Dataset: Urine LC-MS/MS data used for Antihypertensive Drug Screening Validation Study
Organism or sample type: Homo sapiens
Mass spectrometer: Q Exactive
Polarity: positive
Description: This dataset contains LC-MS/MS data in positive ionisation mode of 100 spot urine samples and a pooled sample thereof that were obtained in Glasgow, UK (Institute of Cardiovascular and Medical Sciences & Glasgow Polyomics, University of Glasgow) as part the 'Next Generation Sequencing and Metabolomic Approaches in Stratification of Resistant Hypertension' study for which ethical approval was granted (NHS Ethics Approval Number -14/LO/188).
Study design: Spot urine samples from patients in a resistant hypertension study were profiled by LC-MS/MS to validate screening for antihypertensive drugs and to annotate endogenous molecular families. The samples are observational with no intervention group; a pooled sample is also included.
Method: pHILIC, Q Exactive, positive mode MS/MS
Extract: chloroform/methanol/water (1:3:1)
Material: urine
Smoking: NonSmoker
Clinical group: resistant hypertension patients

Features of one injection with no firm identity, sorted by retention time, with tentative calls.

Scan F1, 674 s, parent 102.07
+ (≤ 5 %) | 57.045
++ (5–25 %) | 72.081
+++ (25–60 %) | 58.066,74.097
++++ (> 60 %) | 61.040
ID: Formula: undetermined. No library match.

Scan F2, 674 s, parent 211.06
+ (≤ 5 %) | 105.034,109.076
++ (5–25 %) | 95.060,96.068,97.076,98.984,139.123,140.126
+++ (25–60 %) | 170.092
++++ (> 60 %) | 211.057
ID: Low-mass fragments fit 95.060 C5H7N2+. Formula: undetermined. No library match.

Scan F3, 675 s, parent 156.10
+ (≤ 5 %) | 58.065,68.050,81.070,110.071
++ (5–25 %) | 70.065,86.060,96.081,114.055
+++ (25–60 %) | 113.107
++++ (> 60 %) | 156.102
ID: Low-mass fragments fit 86.060 C4H8NO+, 81.070 C6H9+, 70.065 C4H8N+, 58.065 C3H8N+. Formula: undetermined. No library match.

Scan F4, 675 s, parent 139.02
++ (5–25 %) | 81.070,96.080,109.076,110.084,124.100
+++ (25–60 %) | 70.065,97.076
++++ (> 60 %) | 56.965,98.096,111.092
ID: Formula: undetermined. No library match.

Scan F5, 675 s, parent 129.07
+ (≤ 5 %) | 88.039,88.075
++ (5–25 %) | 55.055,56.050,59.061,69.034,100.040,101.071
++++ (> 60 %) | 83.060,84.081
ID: Formula: undetermined. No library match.

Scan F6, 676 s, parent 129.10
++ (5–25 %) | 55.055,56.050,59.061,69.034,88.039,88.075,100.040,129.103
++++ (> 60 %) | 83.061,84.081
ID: Low-mass fragments fit 88.075 C4H10NO+, 83.061 C4H7N2+, 59.061 C2H7N2+. Formula: undetermined. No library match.

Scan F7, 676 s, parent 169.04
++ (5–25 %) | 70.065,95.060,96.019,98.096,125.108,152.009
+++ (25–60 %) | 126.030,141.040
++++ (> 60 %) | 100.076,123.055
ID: Low-mass fragments fit 95.060 C5H7N2+. Formula: undetermined. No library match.

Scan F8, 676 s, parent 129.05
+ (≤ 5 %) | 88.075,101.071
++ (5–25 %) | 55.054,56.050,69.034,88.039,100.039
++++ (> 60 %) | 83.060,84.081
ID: Low-mass fragments fit 56.050 C3H6N+, 55.054 C4H7+. Formula: undetermined. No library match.
